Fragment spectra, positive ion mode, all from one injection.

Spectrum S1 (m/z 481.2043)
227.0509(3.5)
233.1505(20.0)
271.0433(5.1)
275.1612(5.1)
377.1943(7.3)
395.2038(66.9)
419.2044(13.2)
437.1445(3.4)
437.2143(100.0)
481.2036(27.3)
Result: C22H34NaO10+; most likely C22H34O10 as [M+Na]+. No structure assigned. Retention time: 10.1 min.

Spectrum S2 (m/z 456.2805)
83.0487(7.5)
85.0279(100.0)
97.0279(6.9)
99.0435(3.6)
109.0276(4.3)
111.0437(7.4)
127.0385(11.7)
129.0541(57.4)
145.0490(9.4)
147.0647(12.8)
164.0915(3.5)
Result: [M+NH4]+ of C20H38O10; a weak lead is CCCCCCCCOC1OC(COC2OC(C)C(O)C(O)C2O)C(O)C(O)C1O or something close to it. Estimated probability 0.51. Retention time: 10.3 min.
Peak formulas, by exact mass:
- m/z 147.0647 C6H11O4+
- m/z 145.0490 C6H9O4+
- m/z 129.0541 C6H9O3+
- m/z 127.0385 C6H7O3+
- m/z 111.0437 C6H7O2+
- m/z 109.0276 C6H5O2+
- m/z 97.0279 C5H5O2+
- m/z 85.0279 C4H5O2+
- m/z 83.0487 C5H7O+
Structure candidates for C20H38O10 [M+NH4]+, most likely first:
- CCCCCCCCOC1OC(COC2OC(C)C(O)C(O)C2O)C(O)C(O)C1O 0.17
- CCCCCCCCOC1OC(CO)C(O)C(O)C1OC1OC(C)C(O)C(O)C1O 0.05
- CCCCCCCCOC1OC(CO)C(OC2OC(C)C(O)C(O)C2O)C(O)C1O 0.05
- CCCCCCCCOC1OC(CO)C(O)C(OC2OC(C)C(O)C(O)C2O)C1O 0.04
- something else 0.69

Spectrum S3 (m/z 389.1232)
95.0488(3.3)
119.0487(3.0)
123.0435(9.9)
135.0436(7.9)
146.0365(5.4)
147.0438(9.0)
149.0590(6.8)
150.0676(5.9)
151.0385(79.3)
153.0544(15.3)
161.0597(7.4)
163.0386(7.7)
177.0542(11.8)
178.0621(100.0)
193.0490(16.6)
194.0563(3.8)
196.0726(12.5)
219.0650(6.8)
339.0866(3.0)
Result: C20H21O8+; most likely C20H20O8 as [M+H]+. No structure assigned. Estimated probability 0.85. Retention time: 10.4 min.
Peak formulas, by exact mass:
- m/z 219.0650 C12H11O4+
- m/z 196.0726 C10H12O4+•
- m/z 193.0490 C10H9O4+
- m/z 178.0621 C10H10O3+•
- m/z 177.0542 C10H9O3+
- m/z 163.0386 C9H7O3+
- m/z 161.0597 C10H9O2+
- m/z 153.0544 C8H9O3+
- m/z 151.0385 C8H7O3+
- m/z 149.0590 C9H9O2+
- m/z 147.0438 C9H7O2+
- m/z 135.0436 C8H7O2+
- m/z 123.0435 C7H7O2+
Structure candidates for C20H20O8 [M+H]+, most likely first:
- COc1cc(C2Oc3cc(C=CC=O)cc(OC)c3OC2CO)cc(O)c1O 0.14
- something else 0.86

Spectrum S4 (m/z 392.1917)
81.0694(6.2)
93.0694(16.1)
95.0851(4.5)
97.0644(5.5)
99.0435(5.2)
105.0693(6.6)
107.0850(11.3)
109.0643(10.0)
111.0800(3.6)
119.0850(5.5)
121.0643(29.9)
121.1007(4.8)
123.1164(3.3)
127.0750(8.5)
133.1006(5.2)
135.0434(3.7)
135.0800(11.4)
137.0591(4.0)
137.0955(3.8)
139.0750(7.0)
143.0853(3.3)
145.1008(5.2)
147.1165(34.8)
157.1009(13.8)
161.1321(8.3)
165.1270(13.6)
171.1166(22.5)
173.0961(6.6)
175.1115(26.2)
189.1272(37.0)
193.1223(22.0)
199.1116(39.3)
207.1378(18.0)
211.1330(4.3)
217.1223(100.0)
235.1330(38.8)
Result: [M+NH4]+ of C17H26O9; probably CC(CC=CCC(C)C(CC(=O)O)OC(=O)CC(=O)O)C(O)CC(=O)O or a near isomer. Estimated probability 0.73. Retention time: 10.3 min.
Peak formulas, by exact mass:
- m/z 235.1330 C14H19O3+
- m/z 217.1223 C14H17O2+
- m/z 211.1330 C12H19O3+
- m/z 207.1378 C13H19O2+
- m/z 199.1116 C14H15O+
- m/z 193.1223 C12H17O2+
- m/z 189.1272 C13H17O+
- m/z 175.1115 C12H15O+
- m/z 173.0961 C12H13O+
- m/z 171.1166 C13H15+
- m/z 165.1270 C11H17O+
- m/z 161.1321 C12H17+
- m/z 157.1009 C12H13+
- m/z 147.1165 C11H15+
- m/z 145.1008 C11H13+
- m/z 139.0750 C8H11O2+
- m/z 137.0591 C8H9O2+
- m/z 135.0800 C9H11O+
- m/z 133.1006 C10H13+
- m/z 127.0750 C7H11O2+
- m/z 121.1007 C9H13+
- m/z 121.0643 C8H9O+
- m/z 119.0850 C9H11+
- m/z 109.0643 C7H9O+
- m/z 107.0850 C8H11+
- m/z 105.0693 C8H9+
- m/z 99.0435 C5H7O2+
- m/z 97.0644 C6H9O+
- m/z 95.0851 C7H11+
- m/z 93.0694 C7H9+
- m/z 81.0694 C6H9+
Structure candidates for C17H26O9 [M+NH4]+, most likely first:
- CC(CC=CCC(C)C(CC(=O)O)OC(=O)CC(=O)O)C(O)CC(=O)O 0.73
- something else 0.27

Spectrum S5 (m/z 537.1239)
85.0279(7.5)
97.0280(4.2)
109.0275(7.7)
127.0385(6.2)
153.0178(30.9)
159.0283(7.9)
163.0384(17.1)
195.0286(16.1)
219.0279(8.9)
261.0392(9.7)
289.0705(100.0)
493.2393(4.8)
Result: [M+H]+ of C24H24O14; a weak lead is O=C(O)CC(=O)OCC1OC(Oc2cc(O)c3c(c2)OC(c2ccc(O)c(O)c2)CC3=O)C(O)C(O)C1O or something close to it. Estimated probability 0.52. Retention time: 10.2 min.
Peak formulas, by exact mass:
- m/z 289.0705 C15H13O6+
- m/z 261.0392 C13H9O6+
- m/z 219.0279 C11H7O5+
- m/z 195.0286 C9H7O5+
- m/z 163.0384 C9H7O3+
- m/z 159.0283 C6H7O5+
- m/z 153.0178 C7H5O4+
- m/z 127.0385 C6H7O3+
- m/z 109.0275 C6H5O2+
- m/z 97.0280 C5H5O2+
- m/z 85.0279 C4H5O2+
Structure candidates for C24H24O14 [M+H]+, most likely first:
- O=C(O)CC(=O)OCC1OC(Oc2cc(O)c3c(c2)OC(c2ccc(O)c(O)c2)CC3=O)C(O)C(O)C1O 0.26
- O=C(O)CC(=O)OCC1OC(Oc2ccc3c(c2O)OC(c2ccc(O)c(O)c2)CC3=O)C(O)C(O)C1O (in silico) 0.05
- O=C(O)CC(=O)OCC1OC(Oc2ccc(C3CC(=O)c4c(O)cc(O)cc4O3)cc2O)C(O)C(O)C1O (in silico) 0.03
- something else 0.66

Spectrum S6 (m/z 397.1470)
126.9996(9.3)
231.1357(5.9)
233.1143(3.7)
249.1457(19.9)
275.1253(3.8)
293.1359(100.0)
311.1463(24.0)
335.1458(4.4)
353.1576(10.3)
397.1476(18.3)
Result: Composition C17H26NaO9+; not identified further. Possibly formed in the source. Retention time: 10.3 min.

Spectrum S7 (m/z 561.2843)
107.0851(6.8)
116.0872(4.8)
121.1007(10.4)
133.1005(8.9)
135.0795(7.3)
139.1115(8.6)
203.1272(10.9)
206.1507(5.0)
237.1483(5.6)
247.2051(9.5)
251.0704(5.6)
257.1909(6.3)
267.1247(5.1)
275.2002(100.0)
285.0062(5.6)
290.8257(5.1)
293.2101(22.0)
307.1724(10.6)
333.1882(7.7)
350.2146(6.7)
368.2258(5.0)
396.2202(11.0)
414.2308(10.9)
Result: Small ions: 139.1115 C9H15O+, 135.0795 C9H11O+, 133.1005 C10H13+, 121.1007 C9H13+, 107.0851 C8H11+. No confident formula. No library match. Retention time: 10.3 min.

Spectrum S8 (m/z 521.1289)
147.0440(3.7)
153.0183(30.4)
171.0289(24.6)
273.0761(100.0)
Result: Composition C24H25O13+; not identified further. Retention time: 10.3 min.

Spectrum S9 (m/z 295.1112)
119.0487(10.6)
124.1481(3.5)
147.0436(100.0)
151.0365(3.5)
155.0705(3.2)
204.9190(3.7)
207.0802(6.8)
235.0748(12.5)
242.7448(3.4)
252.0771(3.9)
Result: Ranked ion formulas (unconfirmed): C14H19N2O3S+ 0.19. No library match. Retention time: 10.3 min.

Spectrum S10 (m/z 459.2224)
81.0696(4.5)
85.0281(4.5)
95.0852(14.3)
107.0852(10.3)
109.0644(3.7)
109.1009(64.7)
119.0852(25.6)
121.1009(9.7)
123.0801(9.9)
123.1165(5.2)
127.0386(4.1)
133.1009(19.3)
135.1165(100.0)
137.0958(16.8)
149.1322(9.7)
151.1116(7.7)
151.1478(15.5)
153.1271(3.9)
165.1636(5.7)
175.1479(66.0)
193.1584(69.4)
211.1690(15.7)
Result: [M+H]+ of C22H34O10; a weak lead is CC1=CC(=O)CC(C)(C)C1CCC(C)OC1OC(COC(=O)CC(=O)O)C(O)C(O)C1O or something close to it. Estimated probability 0.69. Retention time: 10.1 min.
Peak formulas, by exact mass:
- m/z 211.1690 C13H23O2+
- m/z 193.1584 C13H21O+
- m/z 175.1479 C13H19+
- m/z 165.1636 C12H21+
- m/z 151.1478 C11H19+
- m/z 151.1116 C10H15O+
- m/z 149.1322 C11H17+
- m/z 137.0958 C9H13O+
- m/z 135.1165 C10H15+
- m/z 133.1009 C10H13+
- m/z 127.0386 C6H7O3+
- m/z 123.1165 C9H15+
- m/z 123.0801 C8H11O+
- m/z 121.1009 C9H13+
- m/z 119.0852 C9H11+
- m/z 109.1009 C8H13+
- m/z 107.0852 C8H11+
- m/z 95.0852 C7H11+
- m/z 85.0281 C4H5O2+
- m/z 81.0696 C6H9+
Structure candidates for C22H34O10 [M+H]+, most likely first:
- CC1=CC(=O)CC(C)(C)C1CCC(C)OC1OC(COC(=O)CC(=O)O)C(O)C(O)C1O 0.69
- something else 0.31

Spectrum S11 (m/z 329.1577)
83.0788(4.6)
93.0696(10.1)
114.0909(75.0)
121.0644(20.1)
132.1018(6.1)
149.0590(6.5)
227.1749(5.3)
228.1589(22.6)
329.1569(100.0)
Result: Tentative composition C14H26NaO7+. This ion alone may not settle the call. Retention time: 10.3 min.

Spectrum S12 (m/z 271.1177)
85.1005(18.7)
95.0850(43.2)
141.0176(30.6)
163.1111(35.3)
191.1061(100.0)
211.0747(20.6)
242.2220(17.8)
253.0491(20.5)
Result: Tentative composition C13H19O6+. Estimated probability 0.51. Retention time: 10.1 min.
Peak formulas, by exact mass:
- m/z 191.1061 C12H15O2+ (loss of CH4O4)
- m/z 163.1111 C11H15O+
- m/z 141.0176 C6H5O4+
- m/z 95.0850 C7H11+
- m/z 85.1005 C6H13+
Structure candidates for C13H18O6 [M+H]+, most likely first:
- CC1(C2CCC3OC(=O)OC3(C)C2)CCOC(=O)O1 0.12
- something else 0.88

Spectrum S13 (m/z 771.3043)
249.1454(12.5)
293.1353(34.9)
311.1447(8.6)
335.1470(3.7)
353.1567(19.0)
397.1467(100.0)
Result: Tentative composition C34H52NaO18+. Estimated probability 0.77. Retention time: 10.3 min.
Peak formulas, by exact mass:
- m/z 397.1467 C19H25O9+
- m/z 353.1567 C16H26NaO7+
- m/z 311.1447 C14H24NaO6+
- m/z 293.1353 C14H22NaO5+
- m/z 249.1454 C13H22NaO3+

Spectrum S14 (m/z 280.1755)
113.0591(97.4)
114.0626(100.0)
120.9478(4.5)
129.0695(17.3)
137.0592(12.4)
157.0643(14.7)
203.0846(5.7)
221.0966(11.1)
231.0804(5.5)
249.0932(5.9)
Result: Tentative composition C12H26NO6+. Estimated probability 0.58. Retention time: 10.1 min.
Peak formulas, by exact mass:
- m/z 137.0592 C8H9O2+
- m/z 129.0695 C10H9+
- m/z 113.0591 C6H9O2+

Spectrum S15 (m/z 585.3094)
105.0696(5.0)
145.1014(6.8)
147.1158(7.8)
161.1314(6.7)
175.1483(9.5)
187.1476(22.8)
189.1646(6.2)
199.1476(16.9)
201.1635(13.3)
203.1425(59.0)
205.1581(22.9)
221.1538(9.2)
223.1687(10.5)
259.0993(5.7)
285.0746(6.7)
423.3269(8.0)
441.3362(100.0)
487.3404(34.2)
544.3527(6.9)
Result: C30H49O9S+; most likely C30H48O9S as [M+H]+. No structure assigned. Estimated probability 0.74. Retention time: 10.2 min.
Peak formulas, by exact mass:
- m/z 487.3404 C30H47O5+ (loss of H2O4S)
- m/z 423.3269 C26H47O2S+
- m/z 285.0746 C16H13O5+
- m/z 259.0993 C12H19O4S+
- m/z 223.1687 C14H23O2+
- m/z 205.1581 C14H21O+
- m/z 203.1425 C14H19O+
- m/z 201.1635 C15H21+
- m/z 199.1476 C15H19+
- m/z 187.1476 C14H19+
- m/z 175.1483 C13H19+
- m/z 161.1314 C12H17+
- m/z 147.1158 C11H15+
- m/z 145.1014 C11H13+
- m/z 105.0696 C8H9+

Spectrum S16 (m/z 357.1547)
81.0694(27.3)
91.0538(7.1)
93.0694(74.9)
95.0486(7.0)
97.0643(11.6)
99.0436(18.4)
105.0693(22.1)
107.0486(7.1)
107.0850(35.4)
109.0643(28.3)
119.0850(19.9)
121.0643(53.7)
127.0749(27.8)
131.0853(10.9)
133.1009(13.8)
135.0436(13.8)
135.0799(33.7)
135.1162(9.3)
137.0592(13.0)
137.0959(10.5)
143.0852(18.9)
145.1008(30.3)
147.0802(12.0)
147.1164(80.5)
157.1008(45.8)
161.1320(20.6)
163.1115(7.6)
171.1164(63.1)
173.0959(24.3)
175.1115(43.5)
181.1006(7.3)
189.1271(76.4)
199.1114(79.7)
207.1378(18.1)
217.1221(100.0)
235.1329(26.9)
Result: C17H25O8+; most likely C17H24O8 as [M+H]+. No structure assigned. Estimated probability 0.81. Retention time: 10.3 min.
Peak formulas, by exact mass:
- m/z 235.1329 C14H19O3+
- m/z 217.1221 C14H17O2+
- m/z 207.1378 C13H19O2+
- m/z 199.1114 C14H15O+
- m/z 189.1271 C13H17O+
- m/z 181.1006 C14H13+
- m/z 175.1115 C12H15O+
- m/z 173.0959 C12H13O+
- m/z 171.1164 C13H15+
- m/z 163.1115 C11H15O+
- m/z 161.1320 C12H17+
- m/z 157.1008 C12H13+
- m/z 147.1164 C11H15+
- m/z 147.0802 C10H11O+
- m/z 145.1008 C11H13+
- m/z 143.0852 C11H11+
- m/z 137.0959 C9H13O+
- m/z 137.0592 C8H9O2+
- m/z 135.1162 C10H15+
- m/z 135.0799 C9H11O+
- m/z 135.0436 C8H7O2+
- m/z 133.1009 C10H13+
- m/z 131.0853 C10H11+
- m/z 127.0749 C7H11O2+
- m/z 121.0643 C8H9O+
- m/z 119.0850 C9H11+
- m/z 109.0643 C7H9O+
- m/z 107.0850 C8H11+
- m/z 107.0486 C7H7O+
- m/z 105.0693 C8H9+
- m/z 99.0436 C5H7O2+
- m/z 97.0643 C6H9O+
- m/z 95.0486 C6H7O+
- m/z 93.0694 C7H9+
- m/z 91.0538 C7H7+
- m/z 81.0694 C6H9+

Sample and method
Organism or sample type: Sorghum bicolor
Instrument: Orbitrap Fusion
Strain: accession PI29
Method: HSS T3 reversed-phase LC, positive ESI, Orbitrap Fusion
Material: root
Dataset: Sorghum Root Metabolomics
Accession: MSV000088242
